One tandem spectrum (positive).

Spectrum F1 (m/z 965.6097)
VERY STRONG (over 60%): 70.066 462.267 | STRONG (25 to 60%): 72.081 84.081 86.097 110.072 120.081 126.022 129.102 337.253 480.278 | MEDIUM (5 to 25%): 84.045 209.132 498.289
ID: By mass alone: 120.081 C8H10N+, 110.072 C5H8N3+, 86.097 C5H12N+, 84.081 C5H10N+, 84.045 C4H6NO+, 72.081 C4H10N+, 70.066 C4H8N+. Commonly read as 120.081 (phenylalanine immonium), 110.072 (histidine immonium), 86.097 (leucine or isoleucine immonium), though other structures fit. No confident formula. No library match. Eluted at 2.7 min.

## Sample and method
Source: Golden Syrian hamster
Acquired on: Q Exactive Plus
Sample: treatment: antibiotics; method: C8 column, positive mode, Q Exactive Plus; health: infected with Leishmania donovani; material: gut
Data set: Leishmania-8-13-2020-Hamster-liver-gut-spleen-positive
